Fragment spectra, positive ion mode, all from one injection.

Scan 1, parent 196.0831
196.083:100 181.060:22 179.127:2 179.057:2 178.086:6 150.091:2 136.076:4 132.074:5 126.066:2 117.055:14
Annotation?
Low-mass fragments fit 150.091 C9H12NO+, 136.076 C8H10NO+, 126.066 C5H8N3O+, 117.055 C5H9O3+. Possible markers: 136.076 (tyrosine immonium). No confident formula. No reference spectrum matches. Elutes at 2.0 min.

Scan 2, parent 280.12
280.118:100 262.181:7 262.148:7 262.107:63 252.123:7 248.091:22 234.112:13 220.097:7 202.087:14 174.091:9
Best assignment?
No confident formula. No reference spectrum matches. Elutes at 2.6 min.

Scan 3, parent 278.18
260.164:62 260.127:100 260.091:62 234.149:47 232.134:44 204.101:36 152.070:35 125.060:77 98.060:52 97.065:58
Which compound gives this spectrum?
No confident formula. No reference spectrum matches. Elutes at 2.6 min.

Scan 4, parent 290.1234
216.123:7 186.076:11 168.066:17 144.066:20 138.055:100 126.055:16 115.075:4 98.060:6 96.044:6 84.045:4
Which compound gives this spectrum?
Low-mass fragments fit 168.066 C8H10NO3+, 144.066 C6H10NO3+, 138.055 C7H8NO2+, 126.055 C6H8NO2+, 98.060 C5H8NO+, 96.044 C5H6NO+. No confident formula. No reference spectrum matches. Elutes at 2.6 min.

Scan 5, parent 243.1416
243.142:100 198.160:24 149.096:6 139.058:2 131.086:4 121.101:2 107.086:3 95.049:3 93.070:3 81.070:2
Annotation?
Low-mass fragments fit 121.101 C9H13+, 107.086 C8H11+, 95.049 C6H7O+, 93.070 C7H9+, 81.070 C6H9+. No confident formula. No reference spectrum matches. Elutes at 2.8 min.

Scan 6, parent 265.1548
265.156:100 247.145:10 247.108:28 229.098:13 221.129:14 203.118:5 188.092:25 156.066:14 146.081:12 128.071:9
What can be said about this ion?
Low-mass fragments fit 156.066 C7H10NO3+, 146.081 C6H12NO3+, 128.071 C6H10NO2+. No confident formula. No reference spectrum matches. Elutes at 2.8 min.

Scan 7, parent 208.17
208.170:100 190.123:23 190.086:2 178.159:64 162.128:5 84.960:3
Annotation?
Low-mass fragments fit 162.128 C11H16N+. No confident formula. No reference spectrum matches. Elutes at 3.0 min.

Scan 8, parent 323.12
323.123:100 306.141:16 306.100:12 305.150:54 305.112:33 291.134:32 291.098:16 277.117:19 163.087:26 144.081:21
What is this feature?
Low-mass fragments fit 144.081 C10H10N+. No confident formula. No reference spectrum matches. Elutes at 3.1 min.

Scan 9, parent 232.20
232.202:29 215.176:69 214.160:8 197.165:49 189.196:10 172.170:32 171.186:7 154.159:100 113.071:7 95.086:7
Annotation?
No confident formula. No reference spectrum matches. Elutes at 3.3 min.

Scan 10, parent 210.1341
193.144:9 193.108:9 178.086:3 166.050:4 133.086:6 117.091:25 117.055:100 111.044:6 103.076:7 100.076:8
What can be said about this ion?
Low-mass fragments fit 133.086 C6H13O3+, 117.091 C6H13O2+, 103.076 C5H11O2+. No confident formula. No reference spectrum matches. Elutes at 3.4 min.

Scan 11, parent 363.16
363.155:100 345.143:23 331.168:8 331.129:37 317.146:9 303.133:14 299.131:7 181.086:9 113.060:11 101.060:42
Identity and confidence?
Low-mass fragments fit 113.060 C6H9O2+, 101.060 C5H9O2+. No confident formula. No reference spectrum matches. Elutes at 3.4 min.

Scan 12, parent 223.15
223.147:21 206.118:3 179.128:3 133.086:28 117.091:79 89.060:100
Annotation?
No confident formula. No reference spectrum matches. Elutes at 3.5 min.

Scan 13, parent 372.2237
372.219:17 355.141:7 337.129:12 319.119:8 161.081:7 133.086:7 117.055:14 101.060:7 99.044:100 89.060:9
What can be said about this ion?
Low-mass fragments fit 161.081 C7H13O4+, 133.086 C6H13O3+, 117.055 C5H9O3+, 101.060 C5H9O2+, 99.044 C5H7O2+, 89.060 C4H9O2+. No confident formula. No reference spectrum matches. Elutes at 3.7 min.

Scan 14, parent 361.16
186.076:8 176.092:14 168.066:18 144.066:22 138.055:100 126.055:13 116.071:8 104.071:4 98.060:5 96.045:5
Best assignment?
Low-mass fragments fit 168.066 C8H10NO3+, 144.066 C6H10NO3+, 138.055 C7H8NO2+, 126.055 C6H8NO2+, 116.071 C5H10NO2+, 96.045 C5H6NO+. No confident formula. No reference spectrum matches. Elutes at 3.7 min.

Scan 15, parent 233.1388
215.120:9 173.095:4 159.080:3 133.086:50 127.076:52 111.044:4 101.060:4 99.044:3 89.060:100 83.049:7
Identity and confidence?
Low-mass fragments fit 133.086 C6H13O3+, 127.076 C7H11O2+, 89.060 C4H9O2+, 83.049 C5H7O+. Possible markers: 133.086 (polyethylene glycol unit), 89.060 (polyethylene glycol unit). No confident formula. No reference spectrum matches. Elutes at 3.8 min.

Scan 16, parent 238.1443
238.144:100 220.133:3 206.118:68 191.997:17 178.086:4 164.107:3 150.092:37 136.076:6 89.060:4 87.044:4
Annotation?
Low-mass fragments fit 150.092 C9H12NO+, 136.076 C8H10NO+, 89.060 C4H9O2+, 87.044 C4H7O2+. No confident formula. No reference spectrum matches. Elutes at 4.0 min.

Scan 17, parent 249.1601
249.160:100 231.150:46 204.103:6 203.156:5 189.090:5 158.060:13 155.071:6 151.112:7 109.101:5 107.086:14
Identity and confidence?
Low-mass fragments fit 151.112 C10H15O+, 109.101 C8H13+, 107.086 C8H11+. No confident formula. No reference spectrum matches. Elutes at 4.1 min.

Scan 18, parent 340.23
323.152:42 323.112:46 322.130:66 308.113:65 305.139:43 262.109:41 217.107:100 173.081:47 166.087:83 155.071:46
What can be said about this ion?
Low-mass fragments fit 166.087 C9H12NO2+. No confident formula. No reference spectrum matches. Elutes at 4.1 min.

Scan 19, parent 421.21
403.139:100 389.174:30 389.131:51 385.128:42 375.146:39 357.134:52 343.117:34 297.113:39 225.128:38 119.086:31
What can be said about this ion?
Low-mass fragments fit 119.086 C9H11+. No confident formula. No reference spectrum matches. Elutes at 4.4 min.

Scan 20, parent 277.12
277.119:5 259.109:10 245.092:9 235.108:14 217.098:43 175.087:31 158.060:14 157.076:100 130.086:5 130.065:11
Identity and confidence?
Low-mass fragments fit 157.076 C10H9N2+, 130.065 C9H8N+. No confident formula. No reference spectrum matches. Elutes at 4.4 min.

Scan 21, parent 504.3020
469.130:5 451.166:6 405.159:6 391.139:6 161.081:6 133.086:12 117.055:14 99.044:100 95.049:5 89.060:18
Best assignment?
Low-mass fragments fit 161.081 C7H13O4+, 133.086 C6H13O3+, 117.055 C5H9O3+, 99.044 C5H7O2+, 95.049 C6H7O+, 89.060 C4H9O2+. Possible markers: 89.060 (polyethylene glycol unit). No confident formula. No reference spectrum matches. Elutes at 4.4 min.

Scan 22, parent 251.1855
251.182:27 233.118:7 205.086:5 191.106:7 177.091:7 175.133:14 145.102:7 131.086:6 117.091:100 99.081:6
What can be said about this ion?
Low-mass fragments fit 117.091 C6H13O2+. No confident formula. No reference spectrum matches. Elutes at 4.5 min.

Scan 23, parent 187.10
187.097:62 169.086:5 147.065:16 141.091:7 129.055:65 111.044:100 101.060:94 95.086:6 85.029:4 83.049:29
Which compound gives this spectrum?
Low-mass fragments fit 95.086 C7H11+. No confident formula. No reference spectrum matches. Elutes at 4.5 min.

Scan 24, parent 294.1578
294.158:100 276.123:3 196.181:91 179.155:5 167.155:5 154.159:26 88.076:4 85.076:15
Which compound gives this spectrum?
Low-mass fragments fit 167.155 C10H19N2+, 154.159 C10H20N+, 85.076 C4H9N2+. No confident formula. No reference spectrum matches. Elutes at 4.6 min.

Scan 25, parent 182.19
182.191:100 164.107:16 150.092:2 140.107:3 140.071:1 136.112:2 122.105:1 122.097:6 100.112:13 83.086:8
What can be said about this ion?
Low-mass fragments fit 100.112 C6H14N+, 83.086 C6H11+. No confident formula. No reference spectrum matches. Elutes at 4.7 min.

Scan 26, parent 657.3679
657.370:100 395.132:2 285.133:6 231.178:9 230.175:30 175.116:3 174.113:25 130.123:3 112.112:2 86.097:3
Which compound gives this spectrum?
Low-mass fragments fit 174.113 C8H16NO3+, 130.123 C7H16NO+, 112.112 C7H14N+, 86.097 C5H12N+. No confident formula. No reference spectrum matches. Elutes at 4.7 min.

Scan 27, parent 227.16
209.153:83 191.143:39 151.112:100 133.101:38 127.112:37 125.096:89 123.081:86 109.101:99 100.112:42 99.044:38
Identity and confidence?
No confident formula. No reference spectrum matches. Elutes at 4.9 min.

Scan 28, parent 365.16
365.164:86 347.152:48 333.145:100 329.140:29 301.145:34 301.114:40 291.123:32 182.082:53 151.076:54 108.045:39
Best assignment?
Low-mass fragments fit 151.076 C9H11O2+, 108.045 C6H6NO+. No confident formula. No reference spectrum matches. Elutes at 4.9 min.

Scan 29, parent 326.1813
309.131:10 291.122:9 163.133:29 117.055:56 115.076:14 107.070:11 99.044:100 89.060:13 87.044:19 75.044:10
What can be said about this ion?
Low-mass fragments fit 163.133 C8H19O3+, 117.055 C5H9O3+, 115.076 C6H11O2+, 107.070 C4H11O3+, 99.044 C5H7O2+, 89.060 C4H9O2+, 87.044 C4H7O2+, 75.044 C3H7O2+. No confident formula. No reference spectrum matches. Elutes at 5.0 min.

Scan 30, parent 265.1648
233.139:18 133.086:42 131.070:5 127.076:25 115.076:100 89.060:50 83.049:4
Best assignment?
Low-mass fragments fit 133.086 C6H13O3+, 131.070 C6H11O3+, 115.076 C6H11O2+, 89.060 C4H9O2+. Possible markers: 133.086 (polyethylene glycol unit), 89.060 (polyethylene glycol unit). No confident formula. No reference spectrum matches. Elutes at 5.0 min.

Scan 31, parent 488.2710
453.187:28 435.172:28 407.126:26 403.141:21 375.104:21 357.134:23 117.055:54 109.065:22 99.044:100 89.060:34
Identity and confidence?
Low-mass fragments fit 117.055 C5H9O3+, 109.065 C7H9O+, 99.044 C5H7O2+, 89.060 C4H9O2+. Possible markers: 89.060 (polyethylene glycol unit). No confident formula. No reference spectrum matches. Elutes at 5.0 min.

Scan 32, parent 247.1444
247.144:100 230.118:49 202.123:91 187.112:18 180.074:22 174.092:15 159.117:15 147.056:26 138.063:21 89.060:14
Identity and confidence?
Low-mass fragments fit 159.117 C12H15+, 89.060 C4H9O2+. Possible markers: 89.060 (polyethylene glycol unit). No confident formula. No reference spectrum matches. Elutes at 5.0 min.

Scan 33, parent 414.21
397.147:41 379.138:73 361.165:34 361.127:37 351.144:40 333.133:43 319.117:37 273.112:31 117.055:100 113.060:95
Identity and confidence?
Low-mass fragments fit 117.055 C5H9O3+, 113.060 C6H9O2+. No confident formula. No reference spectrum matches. Elutes at 5.1 min.

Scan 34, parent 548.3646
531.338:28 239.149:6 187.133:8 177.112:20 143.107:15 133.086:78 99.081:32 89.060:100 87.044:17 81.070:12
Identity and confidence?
Low-mass fragments fit 143.107 C8H15O2+, 133.086 C6H13O3+, 99.081 C6H11O+, 89.060 C4H9O2+, 87.044 C4H7O2+, 81.070 C6H9+. Possible markers: 133.086 (polyethylene glycol unit), 89.060 (polyethylene glycol unit). No confident formula. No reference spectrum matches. Elutes at 5.2 min.

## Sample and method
Source given for the study: environmental samples
Instrument: Q Exactive
This injection: setting: coral reef, Moorea; extract: solid-phase extraction (PPL); material: reef seawater dissolved organic matter (PPL extract)
Title: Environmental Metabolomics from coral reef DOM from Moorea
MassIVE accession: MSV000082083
